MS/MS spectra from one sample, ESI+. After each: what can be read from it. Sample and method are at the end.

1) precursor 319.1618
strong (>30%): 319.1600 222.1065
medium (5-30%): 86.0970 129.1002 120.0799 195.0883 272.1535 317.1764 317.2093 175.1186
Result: Best ion formula, uncertain: C17H23N2O4+. A better scan would help confirm this. Elutes at 2.9 min.

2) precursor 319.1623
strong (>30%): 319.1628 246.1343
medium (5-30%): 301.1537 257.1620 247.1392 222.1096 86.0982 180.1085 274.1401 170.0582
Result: Best ion formula, uncertain: C17H23N2O4+. A better scan would help confirm this. Elutes at 3.0 min.
Fragment ions: 319.1628 C17H23N2O4+ precursor; 301.1537 C17H21N2O3+; 274.1401 C16H20NO3+; 257.1620 C16H21N2O+; 222.1096 C12H16NO3+; 170.0582 C11H8NO+

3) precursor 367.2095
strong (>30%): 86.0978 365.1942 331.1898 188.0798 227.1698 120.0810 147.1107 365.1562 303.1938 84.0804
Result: Losses from the precursor: 2 H2O to 331.1898, CH2O2 + H2O to 303.1938. Fragments with one fitting formula: 147.1107 C6H15N2O2+, 86.0978 C5H12N+, 84.0804 C5H10N+. Commonly read as 86.0978 (leucine or isoleucine immonium), 84.0804 (lysine or pipecolate immonium), though other structures fit. Elutes at 3.1 min.

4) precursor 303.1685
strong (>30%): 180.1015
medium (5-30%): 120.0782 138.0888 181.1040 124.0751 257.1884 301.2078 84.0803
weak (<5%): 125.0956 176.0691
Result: Best ion formula, uncertain: C17H23N2O3+. Elutes at 3.1 min.
Fragment ions: 180.1015 C10H14NO2+; 176.0691 C10H10NO2+; 125.0956 C8H13O+; 124.0751 C7H10NO+; 84.0803 C5H10N+

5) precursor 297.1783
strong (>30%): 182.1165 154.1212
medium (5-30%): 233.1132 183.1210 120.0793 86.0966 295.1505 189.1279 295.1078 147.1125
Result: Best ion formula, uncertain: C15H25N2O4+. A better scan would help confirm this. Elutes at 2.9 min.
Fragment ions: 189.1279 C13H17O+; 182.1165 C10H16NO2+; 154.1212 C9H16NO+; 147.1125 C6H15N2O2+; 120.0793 C8H10N+; 86.0966 C5H12N+

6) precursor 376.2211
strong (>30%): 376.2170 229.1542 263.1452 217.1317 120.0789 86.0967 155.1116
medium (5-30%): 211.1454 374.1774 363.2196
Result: Likely formula C20H29N3O4 ([M+H]+, ion C20H30N3O4+). A better scan would help confirm this. Elutes at 3.1 min.
Fragment ions: 376.2170 C20H30N3O4+ precursor; 229.1542 C11H21N2O3+; 217.1317 C13H17N2O+; 120.0789 C8H10N+; 86.0967 C5H12N+
Candidates for C20H29N3O4 [M+H]+, with the chance of each: 0.15 Phe-Pro-Ile, CCC(C)C(NC(=O)C1CCCN1C(=O)C(N)Cc1ccccc1)C(=O)O; 0.12 CC(C)C(NC(=O)C1CCN(C(=O)C(N)Cc2ccccc2)CC1)C(=O)O; 0.73 something else

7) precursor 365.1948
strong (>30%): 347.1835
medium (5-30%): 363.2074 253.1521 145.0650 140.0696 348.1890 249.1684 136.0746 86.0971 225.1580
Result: Losses from the precursor: H2O to 347.1835. Fragments with one fitting formula: 86.0971 C5H12N+. Elutes at 2.9 min.

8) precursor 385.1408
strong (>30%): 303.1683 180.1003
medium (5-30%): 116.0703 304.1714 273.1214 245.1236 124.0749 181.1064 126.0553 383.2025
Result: Fragments with one fitting formula: 116.0703 C5H10NO2+. Ranked ion formulas (unconfirmed): C17H25N2O6S+ (81% of fragment height). Elutes at 3.1 min.

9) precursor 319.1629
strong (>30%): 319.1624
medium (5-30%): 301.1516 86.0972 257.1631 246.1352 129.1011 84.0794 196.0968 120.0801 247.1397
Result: Best ion formula, uncertain: C17H23N2O4+. A better scan would help confirm this. Elutes at 3.0 min.
Fragment ions: 319.1624 C17H23N2O4+ precursor; 301.1516 C17H21N2O3+; 257.1631 C16H21N2O+; 196.0968 C10H14NO3+; 129.1011 C6H13N2O+; 120.0801 C8H10N+; 86.0972 C5H12N+; 84.0794 C5H10N+

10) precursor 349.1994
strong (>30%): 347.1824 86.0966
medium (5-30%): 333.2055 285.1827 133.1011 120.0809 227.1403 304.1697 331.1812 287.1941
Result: Losses from the precursor: CH2O2 + H2O to 285.1827. Fragments with one fitting formula: 133.1011 C10H13+, 86.0966 C5H12N+. Commonly read as 86.0966 (leucine or isoleucine immonium), though other structures fit. Elutes at 3.1 min.

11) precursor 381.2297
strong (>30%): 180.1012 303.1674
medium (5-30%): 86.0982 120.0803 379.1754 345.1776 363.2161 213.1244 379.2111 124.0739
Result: Losses from the precursor: H2O to 363.2161. Elutes at 3.1 min.

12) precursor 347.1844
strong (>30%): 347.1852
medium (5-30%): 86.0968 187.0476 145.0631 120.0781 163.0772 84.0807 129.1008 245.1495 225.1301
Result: Fragments with one fitting formula: 86.0968 C5H12N+, 84.0807 C5H10N+. Commonly read as 86.0968 (leucine or isoleucine immonium), 84.0807 (lysine or pipecolate immonium), though other structures fit. Elutes at 2.9 min.

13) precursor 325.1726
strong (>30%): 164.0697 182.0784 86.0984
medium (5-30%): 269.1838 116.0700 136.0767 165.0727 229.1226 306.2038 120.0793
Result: Best ion formula, uncertain: C16H25N2O5+. Another ion of the same compound would help confirm this. Elutes at 3.0 min.
Fragment ions: 269.1838 C14H25N2O3+; 229.1226 C15H17O2+; 182.0784 C9H12NO3+; 164.0697 C9H10NO2+; 136.0767 C8H10NO+; 120.0793 C8H10N+; 116.0700 C5H10NO2+

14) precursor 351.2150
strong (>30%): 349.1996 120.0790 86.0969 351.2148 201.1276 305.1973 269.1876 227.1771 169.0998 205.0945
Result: Fragments with one fitting formula: 86.0969 C5H12N+. Commonly read as 86.0969 (leucine or isoleucine immonium), though other structures fit. Elutes at 3.0 min.

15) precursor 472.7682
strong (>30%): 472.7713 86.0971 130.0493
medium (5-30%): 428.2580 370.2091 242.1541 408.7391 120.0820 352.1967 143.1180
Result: Fragments with one fitting formula: 86.0971 C5H12N+. Commonly read as 86.0971 (leucine or isoleucine immonium), though other structures fit. Elutes at 3.1 min.

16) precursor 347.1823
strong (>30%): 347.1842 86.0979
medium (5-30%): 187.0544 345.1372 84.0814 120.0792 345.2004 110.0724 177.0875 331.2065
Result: Fragments with one fitting formula: 86.0979 C5H12N+, 84.0814 C5H10N+. Commonly read as 86.0979 (leucine or isoleucine immonium), 84.0814 (lysine or pipecolate immonium), though other structures fit. Elutes at 2.9 min.

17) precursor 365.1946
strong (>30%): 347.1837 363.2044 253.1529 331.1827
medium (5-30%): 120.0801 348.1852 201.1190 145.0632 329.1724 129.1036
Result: Losses from the precursor: H2O to 347.1837, 2 H2O to 329.1724. Elutes at 2.9 min.

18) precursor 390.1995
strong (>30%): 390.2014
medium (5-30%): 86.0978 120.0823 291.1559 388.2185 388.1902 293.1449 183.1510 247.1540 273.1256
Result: Likely formula C18H29N3O5 ([M+Na]+, ion C18H29N3NaO5+). Another ion of the same compound would help confirm this. Elutes at 2.9 min.
Fragment ions: 390.2014 C18H29N3NaO5+ precursor; 247.1540 C12H23O5+; 86.0978 C5H12N+

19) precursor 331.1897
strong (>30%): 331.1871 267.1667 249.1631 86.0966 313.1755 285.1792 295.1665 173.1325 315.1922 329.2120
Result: Losses from the precursor: 2 H2O to 295.1665. Fragments with one fitting formula: 86.0966 C5H12N+. Commonly read as 86.0966 (leucine or isoleucine immonium), though other structures fit. Elutes at 2.9 min.

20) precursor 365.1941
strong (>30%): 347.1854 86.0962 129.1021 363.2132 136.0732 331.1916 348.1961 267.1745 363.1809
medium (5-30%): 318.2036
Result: Losses from the precursor: H2O to 347.1854. Fragments with one fitting formula: 86.0962 C5H12N+. Commonly read as 86.0962 (leucine or isoleucine immonium), though other structures fit. Elutes at 2.9 min.

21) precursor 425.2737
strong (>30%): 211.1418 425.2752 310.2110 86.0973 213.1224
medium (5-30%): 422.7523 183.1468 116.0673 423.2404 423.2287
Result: Best ion formula, uncertain: C21H37N4O5+. A better scan would help confirm this. Elutes at 2.9 min.
Fragment ions: 425.2752 C21H37N4O5+ precursor; 310.2110 C16H28N3O3+; 213.1224 C10H17N2O3+; 211.1418 C11H19N2O2+; 183.1468 C10H19N2O+; 86.0973 C5H12N+

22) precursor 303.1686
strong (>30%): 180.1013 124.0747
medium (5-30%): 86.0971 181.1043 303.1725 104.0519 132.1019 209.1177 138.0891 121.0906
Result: Likely formula C17H22N2O3 ([M+H]+, ion C17H23N2O3+). A better scan would help confirm this. Elutes at 3.1 min.
Fragment ions: 303.1725 C17H23N2O3+ precursor; 209.1177 C12H17O3+; 180.1013 C10H14NO2+; 138.0891 C8H12NO+; 132.1019 C6H14NO2+; 124.0747 C7H10NO+; 86.0971 C5H12N+

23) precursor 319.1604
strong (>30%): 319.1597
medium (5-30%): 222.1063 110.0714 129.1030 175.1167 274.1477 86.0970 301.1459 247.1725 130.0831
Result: Fragments with one fitting formula: 86.0970 C5H12N+. Commonly read as 86.0970 (leucine or isoleucine immonium), though other structures fit. Ranked ion formulas (unconfirmed): C12H23N4O6+ (65% of fragment height). Elutes at 3.0 min.

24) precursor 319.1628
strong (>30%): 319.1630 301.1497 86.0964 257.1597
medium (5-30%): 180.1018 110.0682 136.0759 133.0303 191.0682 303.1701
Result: Best ion formula, uncertain: C17H23N2O4+. A better scan would help confirm this. Elutes at 3.0 min.
Fragment ions: 319.1630 C17H23N2O4+ precursor; 301.1497 C17H21N2O3+; 191.0682 C11H11O3+; 180.1018 C10H14NO2+; 136.0759 C8H10NO+; 86.0964 C5H12N+
Candidates for C17H22N2O4 [M+H]+, with the chance of each: 0.16 CCc1c(Cc2[nH]c(C(=O)O)c(C)c2CC)[nH]c(C(=O)O)c1C; 0.84 something else

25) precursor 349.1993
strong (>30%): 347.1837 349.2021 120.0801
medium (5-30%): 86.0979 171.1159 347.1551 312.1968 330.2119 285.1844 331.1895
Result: Losses from the precursor: H2O to 331.1895, CH2O2 + H2O to 285.1844. Elutes at 3.0 min.

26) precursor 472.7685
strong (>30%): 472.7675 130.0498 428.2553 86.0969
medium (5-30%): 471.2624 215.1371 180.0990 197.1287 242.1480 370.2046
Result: Fragments with one fitting formula: 86.0969 C5H12N+. Commonly read as 86.0969 (leucine or isoleucine immonium), though other structures fit. Elutes at 3.1 min.

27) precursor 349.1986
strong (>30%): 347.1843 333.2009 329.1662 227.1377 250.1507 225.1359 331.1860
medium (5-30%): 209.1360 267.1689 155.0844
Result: Losses from the precursor: H2O to 331.1860. Elutes at 3.1 min.

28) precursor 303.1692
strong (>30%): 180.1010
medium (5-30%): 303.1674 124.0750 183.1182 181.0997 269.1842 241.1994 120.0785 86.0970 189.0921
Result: Likely formula C17H22N2O3 ([M+H]+, ion C17H23N2O3+). A better scan would help confirm this. Elutes at 3.0 min.
Fragment ions: 303.1674 C17H23N2O3+ precursor; 189.0921 C12H13O2+; 181.0997 C14H13+; 180.1010 C10H14NO2+; 124.0750 C7H10NO+; 120.0785 C8H10N+; 86.0970 C5H12N+

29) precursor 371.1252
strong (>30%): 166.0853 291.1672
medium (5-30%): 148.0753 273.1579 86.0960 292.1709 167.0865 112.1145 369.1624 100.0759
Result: Losses from the precursor: SO3 to 291.1672. Fragments with one fitting formula: 86.0960 C5H12N+. Ranked ion formulas (unconfirmed): C16H23N2O6S+ (81% of fragment height). Elutes at 3.0 min.

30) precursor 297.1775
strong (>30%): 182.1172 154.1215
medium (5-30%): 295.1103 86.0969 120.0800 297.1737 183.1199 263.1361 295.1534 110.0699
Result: Likely formula C15H24N2O4 ([M+H]+, ion C15H25N2O4+). A better scan would help confirm this. Elutes at 3.0 min.
Fragment ions: 263.1361 C14H19N2O3+; 182.1172 C10H16NO2+; 154.1215 C9H16NO+; 120.0800 C8H10N+; 86.0969 C5H12N+

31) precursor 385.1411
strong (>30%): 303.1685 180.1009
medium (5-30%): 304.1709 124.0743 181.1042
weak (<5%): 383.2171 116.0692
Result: Best ion formula, uncertain: C20H26KO5+. Another ion of the same compound would help confirm this. Some main peaks are unassigned, so the spectrum may be mixed. Elutes at 3.1 min.

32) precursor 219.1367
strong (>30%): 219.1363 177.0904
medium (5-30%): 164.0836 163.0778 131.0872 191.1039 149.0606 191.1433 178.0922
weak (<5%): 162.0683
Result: Likely formula C14H18O2 ([M+H]+, ion C14H19O2+). Elutes at 3.1 min.
Fragment ions: 219.1363 C14H19O2+ precursor; 191.1433 C13H19O+; 191.1039 C12H15O2+; 177.0904 C11H13O2+; 149.0606 C9H9O2+

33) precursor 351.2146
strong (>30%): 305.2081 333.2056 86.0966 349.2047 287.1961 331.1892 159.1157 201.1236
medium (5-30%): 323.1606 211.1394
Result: Losses from the precursor: H2O to 333.2056, CH2O2 to 305.2081, CH2O2 + H2O to 287.1961. Fragments with one fitting formula: 86.0966 C5H12N+. Commonly read as 86.0966 (leucine or isoleucine immonium), though other structures fit. Elutes at 2.9 min.

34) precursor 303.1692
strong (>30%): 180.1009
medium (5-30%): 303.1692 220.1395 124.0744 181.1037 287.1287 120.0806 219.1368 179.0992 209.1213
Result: Best ion formula, uncertain: C17H23N2O3+. Elutes at 3.1 min.
Fragment ions: 303.1692 C17H23N2O3+ precursor; 219.1368 C14H19O2+; 180.1009 C10H14NO2+; 124.0744 C7H10NO+; 120.0806 C8H10N+

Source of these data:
Source: Mus musculus
Mass spectrometer: maXis
Preparation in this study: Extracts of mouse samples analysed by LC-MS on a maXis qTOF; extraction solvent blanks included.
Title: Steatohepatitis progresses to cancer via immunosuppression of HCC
